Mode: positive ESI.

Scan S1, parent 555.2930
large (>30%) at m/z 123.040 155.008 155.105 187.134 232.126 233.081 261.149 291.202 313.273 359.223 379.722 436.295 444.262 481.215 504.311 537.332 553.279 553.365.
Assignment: Tentative composition C25H48O11P+. Another ion of the same compound would help confirm this. Retention time: 5.9 min.

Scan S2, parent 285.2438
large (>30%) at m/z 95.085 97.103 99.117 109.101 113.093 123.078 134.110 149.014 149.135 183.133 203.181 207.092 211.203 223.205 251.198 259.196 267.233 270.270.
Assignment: Neutral losses: H2O to 267.233. Peaks explained: 251.198 C16H27O2+, 223.205 C15H27O+. Tentative composition C17H33O3+. Some main peaks are unassigned, so the spectrum may be mixed. Retention time: 6.1 min.

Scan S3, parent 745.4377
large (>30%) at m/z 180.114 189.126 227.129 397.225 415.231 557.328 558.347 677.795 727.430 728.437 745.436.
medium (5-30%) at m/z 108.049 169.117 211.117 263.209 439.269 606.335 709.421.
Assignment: Neutral losses: H2O to 727.430. Retention time: 6.2 min.

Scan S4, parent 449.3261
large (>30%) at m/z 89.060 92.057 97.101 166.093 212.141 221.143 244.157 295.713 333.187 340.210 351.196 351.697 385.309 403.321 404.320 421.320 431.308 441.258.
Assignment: Neutral losses: CH2O2 to 403.321, CH2O2 + H2O to 385.309. Assigned ions: 403.321 C26H43O3+, 385.309 C26H41O2+, 97.101 C7H13+. Tentative composition C27H45O5+. Some main peaks are unassigned, so the spectrum may be mixed. Retention time: 6.9 min.

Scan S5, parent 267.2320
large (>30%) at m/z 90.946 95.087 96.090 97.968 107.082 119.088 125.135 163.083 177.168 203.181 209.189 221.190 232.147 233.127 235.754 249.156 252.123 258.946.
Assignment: Neutral losses: C2H6O to 221.190. Fragments: 221.190 C15H25O+, 209.189 C14H25O+. Likely formula C17H30O2 ([M+H]+, ion C17H31O2+). Some main peaks are unassigned, so the spectrum may be mixed. Retention time: 6.9 min.

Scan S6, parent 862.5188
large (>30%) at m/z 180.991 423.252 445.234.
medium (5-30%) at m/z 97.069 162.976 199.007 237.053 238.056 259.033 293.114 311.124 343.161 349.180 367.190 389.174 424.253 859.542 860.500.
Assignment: Tentative composition C40H82NO14P2+. Another ion of the same compound would help confirm this. Confidence 0.61. Retention time: 7.0 min.

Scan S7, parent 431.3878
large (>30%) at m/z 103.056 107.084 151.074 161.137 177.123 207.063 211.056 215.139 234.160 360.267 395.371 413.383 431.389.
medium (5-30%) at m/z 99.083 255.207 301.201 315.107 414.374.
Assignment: Tentative composition C29H51O2+. Some main peaks are unassigned, so the spectrum may be mixed. Retention time: 7.1 min.

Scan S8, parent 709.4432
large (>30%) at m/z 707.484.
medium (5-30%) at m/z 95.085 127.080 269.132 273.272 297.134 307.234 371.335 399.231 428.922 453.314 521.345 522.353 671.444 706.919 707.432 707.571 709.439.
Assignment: Fragments with one fitting formula: 95.085 C7H11+. Retention time: 7.2 min.

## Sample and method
Species named by the depositors: Homo sapiens
Mass spectrometer: maXis
Preparation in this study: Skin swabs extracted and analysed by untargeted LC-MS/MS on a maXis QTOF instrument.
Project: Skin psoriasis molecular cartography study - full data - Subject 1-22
